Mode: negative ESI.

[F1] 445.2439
59.0137, 100 [C2H3O2-]
87.0087, 21 [C3H3O3-]
89.0247, 27 [C3H5O3-]
97.0652, 23 [C6H9O-]
99.1234, 21
112.9860, 19
121.0293, 27 [C7H5O2-]
222.9486, 21
427.0544, 59
Which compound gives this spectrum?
Tentative composition C22H37O9-. This scan alone may not settle the call. The spectrum may be mixed. Observed at 111 s. Energy setting: 30.

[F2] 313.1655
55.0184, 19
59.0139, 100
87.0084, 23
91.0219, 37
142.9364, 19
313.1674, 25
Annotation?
Unknown. The spectrum may be mixed. Observed at 111 s. Energy setting: 30.

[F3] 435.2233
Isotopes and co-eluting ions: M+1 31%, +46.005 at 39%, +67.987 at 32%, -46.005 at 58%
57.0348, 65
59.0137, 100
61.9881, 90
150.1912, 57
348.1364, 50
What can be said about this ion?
Tentative composition C20H35O10-. This scan alone may not settle the call. Some main peaks are unassigned, so the spectrum may be mixed. Observed at 111 s. Energy setting: 30.

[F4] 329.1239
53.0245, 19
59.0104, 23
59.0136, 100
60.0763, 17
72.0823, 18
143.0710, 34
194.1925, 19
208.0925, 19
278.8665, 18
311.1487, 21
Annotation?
Tentative composition C15H21O8-. This scan alone may not settle the call. The spectrum may be mixed. Observed at 111 s. Energy setting: 30.

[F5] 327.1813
59.0139, 100 [C2H3O2-]
113.0604, 49 [C6H9O2-]
309.2450, 60
Annotation?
Tentative composition C17H27O6-. The spectrum may be mixed. Observed at 111 s. Energy setting: 30.

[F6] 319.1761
57.0347, 25 [C3H5O-]
59.0138, 100 [C2H3O2-]
269.9277, 24
301.2194, 43
Annotation?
Tentative composition C15H27O7-. The spectrum may be mixed. Observed at 111 s. Energy setting: 30.

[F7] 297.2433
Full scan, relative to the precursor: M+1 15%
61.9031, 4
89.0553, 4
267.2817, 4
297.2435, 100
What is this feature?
Tentative composition C18H33O3-. This scan alone may not settle the call. Observed at 112 s. Energy setting: 30.

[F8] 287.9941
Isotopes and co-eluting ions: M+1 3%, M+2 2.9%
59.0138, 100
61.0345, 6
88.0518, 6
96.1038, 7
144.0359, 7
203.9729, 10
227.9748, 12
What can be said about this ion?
Tentative formulas, best first: C8H8N3O5P2- (score 0.37, explains 71%). Observed at 112 s. Energy setting: 30.

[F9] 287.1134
59.0138, 100 [C2H3O2-]
87.0090, 18 [C3H3O3-]
135.1483, 12
227.9751, 20
231.1060, 12
244.1561, 12
287.1141, 32 [C13H19O7- precursor]
Best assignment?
Tentative composition C13H19O7-. The spectrum may be mixed. Observed at 112 s. Energy setting: 30.

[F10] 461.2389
59.0138, 100 [C2H3O2-]
61.9884, 23
87.0085, 19 [C3H3O3-]
113.0609, 17 [C6H9O2-]
128.8895, 16
223.7626, 18
388.0620, 16
414.9720, 16
Which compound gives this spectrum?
Tentative composition C22H37O10-. The spectrum may be mixed. Observed at 112 s. Energy setting: 30.

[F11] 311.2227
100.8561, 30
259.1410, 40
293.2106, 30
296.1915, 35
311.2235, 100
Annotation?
Ion formula C18H31O4-; adduct and structure open. This scan alone may not settle the call. The spectrum may be mixed. Observed at 112 s. Energy setting: 30.

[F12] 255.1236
75.9544, 61
87.0090, 100 [C3H3O3-]
171.0566, 76
173.0461, 66 [C7H9O5- (C6H10 lost)]
255.1223, 95 [C13H19O5- precursor]
Best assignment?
Ion formula C13H19O5-; adduct and structure open. This scan alone may not settle the call. The spectrum may be mixed. Observed at 112 s. Energy setting: 30.
Possible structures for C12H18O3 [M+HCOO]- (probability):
- CC1C(=O)CCC2(C)C(=O)CCCC12O: 15%
- not listed: 85%

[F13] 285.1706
59.0140, 100 [C2H3O2-]
87.0090, 48 [C3H3O3-]
267.1978, 52
285.1723, 60 [C15H25O5- precursor]
Which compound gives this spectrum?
Tentative composition C15H25O5-. The spectrum may be mixed. Observed at 112 s. Energy setting: 30.

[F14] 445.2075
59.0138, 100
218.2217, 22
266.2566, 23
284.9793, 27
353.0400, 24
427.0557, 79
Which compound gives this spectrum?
Tentative composition C21H33O10-. Another ion of the same compound would help confirm this. Some main peaks are unassigned, so the spectrum may be mixed. The spectrum may be mixed. Observed at 112 s. Energy setting: 30.

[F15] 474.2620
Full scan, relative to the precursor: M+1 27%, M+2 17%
59.0139, 19 [C2H3O2-]
71.9465, 5
198.1975, 4
277.2173, 100 [C18H29O2-]
299.2162, 4
404.7999, 4
419.2538, 4
Which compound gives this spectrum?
Likely the lipid LPE 18:3 (C23H42NO7P, [M-H]-). Observed at 112 s. Energy setting: 30.

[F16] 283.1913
57.0345, 53 [C3H5O-]
81.0344, 54 [C5H5O-]
83.0498, 59 [C5H7O-]
113.0605, 54 [C6H9O2-]
157.9742, 44
201.0262, 75
283.1921, 100 [C16H27O4- precursor]
What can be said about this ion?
Tentative composition C16H27O4-. The spectrum may be mixed. Observed at 112 s. Energy setting: 30.
Possible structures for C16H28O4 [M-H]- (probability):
- 6-[(Z)-dec-4-enoxy]-6-oxohexanoic acid, CCCCCC=CCCCOC(=O)CCCCC(=O)O: 28%
- not listed: 72%

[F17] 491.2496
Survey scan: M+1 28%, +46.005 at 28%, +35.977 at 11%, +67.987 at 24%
59.0139, 100 [C2H3O2-]
61.9879, 38
87.0090, 55 [C3H3O3-]
145.0501, 51 [C6H9O4-]
254.2692, 42
294.0735, 41
Best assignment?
Tentative composition C23H39O11-. Another ion of the same compound would help confirm this. Observed at 112 s. Energy setting: 30.

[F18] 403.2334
59.0138, 100 [C2H3O2-]
77.0822, 22
97.0664, 30 [C6H9O-]
129.9679, 23
151.8894, 22
Annotation?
Tentative composition C20H35O8-. The spectrum may be mixed. Observed at 112 s. Energy setting: 30.

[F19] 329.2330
59.0139, 100 [C2H3O2-]
87.0090, 40 [C3H3O3-]
143.0711, 46 [C7H11O3-]
202.1552, 26
Identity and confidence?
Tentative composition C18H33O5-. The spectrum may be mixed. Observed at 112 s. Energy setting: 30.

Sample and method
Sample origin: Caenorhabditis elegans
Mass spectrometer: Thermo Orbitrap ID-X Tribrid
Method: negative mode lipidomics, C18
Time: day 1 adult
Medium: NGM plates with OP50, 51 mM NaCl
Material: whole worms (day 1 adults)
Genotype: wild type
Run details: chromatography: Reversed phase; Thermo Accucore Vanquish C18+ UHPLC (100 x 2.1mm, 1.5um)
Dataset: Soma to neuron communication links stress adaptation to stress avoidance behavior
